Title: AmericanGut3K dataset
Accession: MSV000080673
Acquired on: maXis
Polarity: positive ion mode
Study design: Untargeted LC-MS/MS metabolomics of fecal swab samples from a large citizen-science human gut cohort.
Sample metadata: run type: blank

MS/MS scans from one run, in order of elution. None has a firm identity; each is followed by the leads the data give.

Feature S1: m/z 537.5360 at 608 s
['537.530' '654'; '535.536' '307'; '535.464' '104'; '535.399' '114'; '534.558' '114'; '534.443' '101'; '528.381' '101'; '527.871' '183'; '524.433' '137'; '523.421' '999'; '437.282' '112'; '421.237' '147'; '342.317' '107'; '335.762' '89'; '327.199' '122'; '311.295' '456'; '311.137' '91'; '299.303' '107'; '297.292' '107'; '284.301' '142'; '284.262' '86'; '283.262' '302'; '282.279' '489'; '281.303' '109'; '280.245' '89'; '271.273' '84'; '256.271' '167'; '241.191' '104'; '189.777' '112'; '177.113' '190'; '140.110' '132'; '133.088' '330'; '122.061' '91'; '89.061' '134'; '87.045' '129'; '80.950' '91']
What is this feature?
Best ion formula, uncertain: C34H69N2O2+. This scan alone may not settle the call.

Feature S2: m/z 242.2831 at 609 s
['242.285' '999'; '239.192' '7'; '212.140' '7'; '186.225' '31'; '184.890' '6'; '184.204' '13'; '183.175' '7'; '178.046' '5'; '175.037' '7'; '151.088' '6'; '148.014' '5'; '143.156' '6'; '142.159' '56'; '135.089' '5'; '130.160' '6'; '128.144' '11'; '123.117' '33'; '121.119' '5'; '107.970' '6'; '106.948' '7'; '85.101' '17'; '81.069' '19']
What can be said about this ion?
[M]+ of C16H36N, probably Tetrabutylammonium, CCCC[N+](CCCC)(CCCC)CCCC.

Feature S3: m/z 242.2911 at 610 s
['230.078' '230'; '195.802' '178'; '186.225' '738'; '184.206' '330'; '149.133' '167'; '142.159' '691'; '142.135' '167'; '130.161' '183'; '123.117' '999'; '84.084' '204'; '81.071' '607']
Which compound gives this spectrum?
No annotation.

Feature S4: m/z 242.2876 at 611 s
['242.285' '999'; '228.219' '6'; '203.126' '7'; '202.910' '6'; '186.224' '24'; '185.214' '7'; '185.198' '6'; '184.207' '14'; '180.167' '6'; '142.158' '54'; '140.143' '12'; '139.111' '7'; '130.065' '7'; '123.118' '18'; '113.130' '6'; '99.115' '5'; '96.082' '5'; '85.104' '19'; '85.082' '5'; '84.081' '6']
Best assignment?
Losses from the precursor: C4H8 to 186.224.

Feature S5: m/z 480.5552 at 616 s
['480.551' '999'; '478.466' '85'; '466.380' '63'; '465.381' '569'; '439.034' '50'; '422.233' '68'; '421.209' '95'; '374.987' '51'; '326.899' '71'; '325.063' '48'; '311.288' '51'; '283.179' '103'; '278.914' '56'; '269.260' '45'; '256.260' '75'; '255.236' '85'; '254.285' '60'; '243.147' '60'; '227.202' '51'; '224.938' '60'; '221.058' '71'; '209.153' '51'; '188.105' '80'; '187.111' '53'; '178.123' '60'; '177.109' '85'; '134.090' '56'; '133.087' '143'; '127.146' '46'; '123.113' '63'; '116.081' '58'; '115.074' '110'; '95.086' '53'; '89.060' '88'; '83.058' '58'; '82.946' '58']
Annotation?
Small ions: 133.087 C6H13O3+, 116.081 C4H10N3O+, 95.086 C7H11+, 89.060 C4H9O2+. Commonly read as 133.087 (polyethylene glycol unit), 89.060 (polyethylene glycol unit), though other structures fit.

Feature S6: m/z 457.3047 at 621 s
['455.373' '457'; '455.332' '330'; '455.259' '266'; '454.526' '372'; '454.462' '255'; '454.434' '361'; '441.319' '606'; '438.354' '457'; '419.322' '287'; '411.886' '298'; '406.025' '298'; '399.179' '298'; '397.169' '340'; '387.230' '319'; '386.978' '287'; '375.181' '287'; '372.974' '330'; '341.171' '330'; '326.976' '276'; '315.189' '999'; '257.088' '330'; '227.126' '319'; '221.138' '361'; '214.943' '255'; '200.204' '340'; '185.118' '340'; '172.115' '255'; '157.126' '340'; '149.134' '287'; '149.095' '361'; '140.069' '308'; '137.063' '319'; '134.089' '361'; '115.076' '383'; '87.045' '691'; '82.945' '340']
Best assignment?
Small ions: 115.076 C6H11O2+.

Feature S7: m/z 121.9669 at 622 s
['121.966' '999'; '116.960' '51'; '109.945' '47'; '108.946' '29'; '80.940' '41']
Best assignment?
Reads as inorganic or metal-containing ion. This scan alone may not settle the call. Estimated probability 0.68.

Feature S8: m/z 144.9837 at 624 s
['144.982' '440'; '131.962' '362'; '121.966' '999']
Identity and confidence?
Best ion formula, uncertain: C5H2N2NaS+. This scan alone may not settle the call. Some main peaks are unassigned, so the spectrum may be mixed.
